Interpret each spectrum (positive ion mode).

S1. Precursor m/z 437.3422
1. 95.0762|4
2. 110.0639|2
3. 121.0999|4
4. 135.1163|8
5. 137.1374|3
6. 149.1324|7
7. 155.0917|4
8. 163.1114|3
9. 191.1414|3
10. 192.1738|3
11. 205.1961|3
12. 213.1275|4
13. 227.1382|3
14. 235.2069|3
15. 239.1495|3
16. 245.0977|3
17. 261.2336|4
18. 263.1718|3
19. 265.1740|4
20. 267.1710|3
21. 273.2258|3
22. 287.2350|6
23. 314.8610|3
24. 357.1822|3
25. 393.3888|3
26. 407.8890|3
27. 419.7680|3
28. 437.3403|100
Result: Tentative composition C30H45O2+. It comes off at 8.0 min.

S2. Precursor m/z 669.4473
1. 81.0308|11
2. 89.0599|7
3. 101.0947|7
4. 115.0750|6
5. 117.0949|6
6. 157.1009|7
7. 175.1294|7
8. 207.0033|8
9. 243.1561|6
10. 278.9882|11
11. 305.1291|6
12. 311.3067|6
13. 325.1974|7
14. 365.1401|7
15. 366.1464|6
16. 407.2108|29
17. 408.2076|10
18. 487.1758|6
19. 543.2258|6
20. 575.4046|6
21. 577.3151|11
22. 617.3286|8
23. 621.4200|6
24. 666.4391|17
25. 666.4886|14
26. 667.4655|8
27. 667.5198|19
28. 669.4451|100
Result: Low-mass fragments fit 157.1009 C12H13+, 89.0599 C4H9O2+. It comes off at 7.9 min.

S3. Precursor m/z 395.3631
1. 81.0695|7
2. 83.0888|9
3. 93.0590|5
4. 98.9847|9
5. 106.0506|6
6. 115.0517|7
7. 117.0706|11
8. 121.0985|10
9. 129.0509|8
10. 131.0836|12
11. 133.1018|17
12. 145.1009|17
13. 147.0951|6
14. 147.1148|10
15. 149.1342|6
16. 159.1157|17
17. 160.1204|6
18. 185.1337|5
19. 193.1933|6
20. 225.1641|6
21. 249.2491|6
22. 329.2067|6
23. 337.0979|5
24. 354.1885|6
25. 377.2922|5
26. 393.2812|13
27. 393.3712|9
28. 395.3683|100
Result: Formula candidates: C24H47N2O2+, score 0.17. Low-mass fragments fit 159.1157 C12H15+, 145.1009 C11H13+, 133.1018 C10H13+, 117.0706 C9H9+, 106.0506 C3H8NO3+, 81.0695 C6H9+. It comes off at 8.1 min.

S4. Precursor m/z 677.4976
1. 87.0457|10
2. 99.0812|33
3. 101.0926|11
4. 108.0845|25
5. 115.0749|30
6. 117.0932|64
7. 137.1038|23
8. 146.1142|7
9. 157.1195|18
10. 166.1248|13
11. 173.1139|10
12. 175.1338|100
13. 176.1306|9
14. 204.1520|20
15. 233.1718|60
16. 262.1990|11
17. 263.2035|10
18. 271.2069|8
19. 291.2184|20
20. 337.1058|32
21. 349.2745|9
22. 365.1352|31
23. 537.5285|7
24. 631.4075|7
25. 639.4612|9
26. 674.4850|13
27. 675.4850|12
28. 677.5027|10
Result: Tentative composition C40H69O8+. A better scan would help confirm this. It comes off at 8.1 min.

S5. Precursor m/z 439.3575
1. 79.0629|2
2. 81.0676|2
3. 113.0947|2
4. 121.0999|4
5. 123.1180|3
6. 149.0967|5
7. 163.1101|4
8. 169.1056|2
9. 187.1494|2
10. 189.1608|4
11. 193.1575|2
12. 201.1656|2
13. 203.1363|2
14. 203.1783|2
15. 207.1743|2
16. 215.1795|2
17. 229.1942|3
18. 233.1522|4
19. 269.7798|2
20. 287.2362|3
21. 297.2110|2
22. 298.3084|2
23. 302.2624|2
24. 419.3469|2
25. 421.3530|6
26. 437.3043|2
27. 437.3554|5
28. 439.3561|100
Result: Tentative composition C30H47O2+. It comes off at 8.2 min.

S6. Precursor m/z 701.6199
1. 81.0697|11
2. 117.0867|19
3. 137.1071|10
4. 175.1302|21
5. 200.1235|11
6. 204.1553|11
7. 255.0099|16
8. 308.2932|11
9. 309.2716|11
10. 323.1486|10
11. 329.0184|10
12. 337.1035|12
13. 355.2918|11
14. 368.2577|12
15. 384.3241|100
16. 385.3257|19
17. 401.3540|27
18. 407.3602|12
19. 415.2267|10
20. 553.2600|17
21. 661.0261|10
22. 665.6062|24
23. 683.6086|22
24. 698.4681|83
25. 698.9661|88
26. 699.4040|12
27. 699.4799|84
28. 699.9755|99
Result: Ion formula C44H81N2O4+; adduct and structure open. A better scan would help confirm this. Some main peaks are unassigned, so the spectrum may be mixed. It comes off at 8.2 min.

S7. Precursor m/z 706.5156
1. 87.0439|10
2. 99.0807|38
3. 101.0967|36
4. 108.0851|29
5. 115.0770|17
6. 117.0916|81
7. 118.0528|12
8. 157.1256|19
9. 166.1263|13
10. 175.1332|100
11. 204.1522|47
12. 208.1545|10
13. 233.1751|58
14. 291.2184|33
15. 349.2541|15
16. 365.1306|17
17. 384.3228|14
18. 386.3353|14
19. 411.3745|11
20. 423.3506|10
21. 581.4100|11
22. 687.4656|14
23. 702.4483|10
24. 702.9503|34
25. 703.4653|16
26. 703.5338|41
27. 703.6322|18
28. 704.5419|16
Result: Low-mass fragments fit 117.0916 C6H13O2+, 101.0967 C6H13O+, 99.0807 C6H11O+, 87.0439 C4H7O2+. It comes off at 8.2 min.

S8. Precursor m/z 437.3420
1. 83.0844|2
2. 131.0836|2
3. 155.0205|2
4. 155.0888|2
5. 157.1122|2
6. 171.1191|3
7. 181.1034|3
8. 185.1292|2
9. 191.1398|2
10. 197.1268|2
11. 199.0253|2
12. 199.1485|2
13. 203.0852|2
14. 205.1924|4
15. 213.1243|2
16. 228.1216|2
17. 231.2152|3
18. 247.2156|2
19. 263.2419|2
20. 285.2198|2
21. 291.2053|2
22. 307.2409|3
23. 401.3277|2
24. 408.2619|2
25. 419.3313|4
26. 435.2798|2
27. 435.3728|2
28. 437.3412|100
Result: Tentative composition C30H45O2+. It comes off at 8.0 min.

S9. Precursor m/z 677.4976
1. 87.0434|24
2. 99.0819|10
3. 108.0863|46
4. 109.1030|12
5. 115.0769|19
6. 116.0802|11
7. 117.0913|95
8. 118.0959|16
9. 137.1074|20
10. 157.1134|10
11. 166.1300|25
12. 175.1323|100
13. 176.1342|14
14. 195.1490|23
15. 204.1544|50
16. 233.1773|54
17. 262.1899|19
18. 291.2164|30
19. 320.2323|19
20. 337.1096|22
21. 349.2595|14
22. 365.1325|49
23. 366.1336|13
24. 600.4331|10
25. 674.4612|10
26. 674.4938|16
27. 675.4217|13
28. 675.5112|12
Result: Tentative composition C40H69O8+. A better scan would help confirm this. It comes off at 8.0 min.

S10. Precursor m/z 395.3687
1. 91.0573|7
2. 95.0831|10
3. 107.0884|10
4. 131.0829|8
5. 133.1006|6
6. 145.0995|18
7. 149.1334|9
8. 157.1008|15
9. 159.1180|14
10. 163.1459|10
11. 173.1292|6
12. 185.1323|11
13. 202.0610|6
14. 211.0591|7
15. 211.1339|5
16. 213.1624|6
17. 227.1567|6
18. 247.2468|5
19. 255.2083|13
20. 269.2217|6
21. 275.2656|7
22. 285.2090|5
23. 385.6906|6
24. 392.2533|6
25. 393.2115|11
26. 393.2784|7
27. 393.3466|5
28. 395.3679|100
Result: Tentative composition C29H47+. A better scan would help confirm this. It comes off at 8.1 min.

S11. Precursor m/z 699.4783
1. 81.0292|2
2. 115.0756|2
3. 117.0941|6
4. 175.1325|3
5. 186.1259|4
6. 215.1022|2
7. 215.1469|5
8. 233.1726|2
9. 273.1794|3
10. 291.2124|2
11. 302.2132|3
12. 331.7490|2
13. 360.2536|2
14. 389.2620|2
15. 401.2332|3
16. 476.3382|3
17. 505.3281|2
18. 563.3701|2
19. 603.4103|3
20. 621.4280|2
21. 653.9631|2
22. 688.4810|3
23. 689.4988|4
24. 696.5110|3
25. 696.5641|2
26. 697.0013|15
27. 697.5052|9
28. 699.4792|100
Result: Tentative composition C40H68NaO8+. Another ion of the same compound would help confirm this. It comes off at 8.0 min.

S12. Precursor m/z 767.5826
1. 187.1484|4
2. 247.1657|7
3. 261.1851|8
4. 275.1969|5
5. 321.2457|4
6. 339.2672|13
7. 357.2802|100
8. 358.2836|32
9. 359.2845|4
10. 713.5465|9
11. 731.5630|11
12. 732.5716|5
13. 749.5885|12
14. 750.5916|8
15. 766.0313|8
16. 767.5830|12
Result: [M+H]+ of C48H78O7; probably CC(CCC(=O)O)C1CCC2C3C(O)CC4CC(OC(=O)CCC(C)C5CCC6C7CCC8CC(O)CCC8(C)C7CC(O)C56C)CCC4(C)C3CCC12C or a near isomer. Class: Steroids and steroid derivatives. Confidence 0.89. It comes off at 8.1 min.
Possible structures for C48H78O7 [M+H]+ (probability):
0.07 CC(CCC(=O)OC1CCC2(C)C(CCC3C2CC(O)C2(C)C(C(C)CCC(=O)O)CCC32)C1)C1CCC2C3CCC4CC(O)CCC4(C)C3CC(O)C12C
0.07 CC(CCC(=O)OC1CCC2(C)C(C1)CC(O)C1C2CCC2(C)C(C(C)CCC(=O)O)CCC12)C1CCC2C3C(O)CC4CC(O)CCC4(C)C3CCC12C
0.03 CC(CCC(=O)O)C1CCC2C3C(O)CC4CC(OC(=O)CCC(C)C5CCC6C7CCC8CC(O)CCC8(C)C7CC(O)C56C)CCC4(C)C3CCC12C
0.83 other

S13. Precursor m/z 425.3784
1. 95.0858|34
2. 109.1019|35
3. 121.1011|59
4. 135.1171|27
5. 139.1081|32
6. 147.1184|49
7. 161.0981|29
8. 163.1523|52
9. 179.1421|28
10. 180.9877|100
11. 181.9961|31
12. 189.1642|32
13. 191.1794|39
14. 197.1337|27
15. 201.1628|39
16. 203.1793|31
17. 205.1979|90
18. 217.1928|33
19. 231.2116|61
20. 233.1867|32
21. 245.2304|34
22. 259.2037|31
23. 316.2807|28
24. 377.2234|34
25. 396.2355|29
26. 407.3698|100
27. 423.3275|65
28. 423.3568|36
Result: Low-mass fragments fit 135.1171 C10H15+, 121.1011 C9H13+, 109.1019 C8H13+, 95.0858 C7H11+. It comes off at 8.1 min.

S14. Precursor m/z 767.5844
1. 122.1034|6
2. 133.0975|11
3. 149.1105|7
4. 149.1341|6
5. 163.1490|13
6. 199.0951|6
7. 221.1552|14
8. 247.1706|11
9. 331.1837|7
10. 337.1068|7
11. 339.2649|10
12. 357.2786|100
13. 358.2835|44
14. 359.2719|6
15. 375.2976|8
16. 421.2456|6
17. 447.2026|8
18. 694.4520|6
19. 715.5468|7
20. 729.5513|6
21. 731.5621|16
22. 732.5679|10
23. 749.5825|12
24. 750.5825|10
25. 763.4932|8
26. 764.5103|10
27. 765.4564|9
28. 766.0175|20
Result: [M+H]+ of C48H78O7; probably CC(CCC(=O)OC(=O)CCC(C)C1CCC2C3C(O)CC4CC(O)CCC4(C)C3CCC12C)C1CCC2C3C(O)CC4CC(O)CCC4(C)C3CCC12C or a near isomer. It comes off at 8.1 min.

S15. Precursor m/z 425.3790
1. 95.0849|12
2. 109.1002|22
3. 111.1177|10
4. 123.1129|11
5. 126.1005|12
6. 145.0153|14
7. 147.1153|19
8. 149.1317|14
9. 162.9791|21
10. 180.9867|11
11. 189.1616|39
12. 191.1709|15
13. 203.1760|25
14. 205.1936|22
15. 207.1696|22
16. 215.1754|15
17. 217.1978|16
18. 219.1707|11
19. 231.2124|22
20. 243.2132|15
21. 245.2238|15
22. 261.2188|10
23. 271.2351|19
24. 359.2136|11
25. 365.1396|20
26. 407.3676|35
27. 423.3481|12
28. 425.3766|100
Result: Ion formula C30H49O+; adduct and structure open. Some main peaks are unassigned, so the spectrum may be mixed. It comes off at 8.1 min.

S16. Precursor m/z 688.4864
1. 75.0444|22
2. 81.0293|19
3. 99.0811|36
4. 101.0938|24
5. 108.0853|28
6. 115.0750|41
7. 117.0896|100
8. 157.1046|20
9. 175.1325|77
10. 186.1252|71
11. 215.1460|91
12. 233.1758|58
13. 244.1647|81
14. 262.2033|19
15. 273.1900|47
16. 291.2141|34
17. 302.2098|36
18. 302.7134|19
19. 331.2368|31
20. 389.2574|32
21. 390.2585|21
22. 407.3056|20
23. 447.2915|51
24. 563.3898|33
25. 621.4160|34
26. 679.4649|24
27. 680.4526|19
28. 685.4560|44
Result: Low-mass fragments fit 99.0811 C6H11O+, 75.0444 C3H7O2+. It comes off at 8.0 min.

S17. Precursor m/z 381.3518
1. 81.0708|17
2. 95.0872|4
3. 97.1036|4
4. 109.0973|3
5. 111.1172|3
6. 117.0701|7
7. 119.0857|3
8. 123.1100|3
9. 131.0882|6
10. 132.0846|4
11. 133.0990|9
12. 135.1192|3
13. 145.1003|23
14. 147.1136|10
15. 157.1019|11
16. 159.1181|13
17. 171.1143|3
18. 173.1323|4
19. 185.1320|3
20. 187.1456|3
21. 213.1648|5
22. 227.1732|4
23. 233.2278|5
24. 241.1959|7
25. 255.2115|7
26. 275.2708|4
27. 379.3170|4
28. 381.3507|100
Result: Ion formula C28H45+; adduct and structure open. A better scan would help confirm this. It comes off at 8.1 min.

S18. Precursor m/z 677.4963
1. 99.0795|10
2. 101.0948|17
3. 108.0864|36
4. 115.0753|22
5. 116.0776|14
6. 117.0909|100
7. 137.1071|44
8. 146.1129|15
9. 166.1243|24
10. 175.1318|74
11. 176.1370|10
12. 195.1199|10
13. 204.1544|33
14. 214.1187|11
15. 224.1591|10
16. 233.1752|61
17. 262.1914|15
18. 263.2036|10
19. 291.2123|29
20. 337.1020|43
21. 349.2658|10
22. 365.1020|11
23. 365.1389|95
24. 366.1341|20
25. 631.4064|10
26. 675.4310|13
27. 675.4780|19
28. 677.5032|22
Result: Tentative composition C40H69O8+. A better scan would help confirm this. It comes off at 8.0 min.

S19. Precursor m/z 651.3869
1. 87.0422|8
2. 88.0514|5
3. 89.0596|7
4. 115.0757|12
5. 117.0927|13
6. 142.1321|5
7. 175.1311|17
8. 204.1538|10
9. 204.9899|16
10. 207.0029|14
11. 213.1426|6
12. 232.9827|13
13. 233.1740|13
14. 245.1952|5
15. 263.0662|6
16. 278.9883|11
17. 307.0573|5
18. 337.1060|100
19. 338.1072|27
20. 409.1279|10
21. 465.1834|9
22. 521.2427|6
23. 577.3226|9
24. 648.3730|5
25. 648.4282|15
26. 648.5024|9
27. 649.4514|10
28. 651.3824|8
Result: Tentative composition C39H55O8+. A better scan would help confirm this. Confidence 0.79. It comes off at 7.9 min.

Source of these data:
Organism or sample type: Homo sapiens
MS platform: maXis
Run details: material: feces
Title: Danone fermentation study
Repository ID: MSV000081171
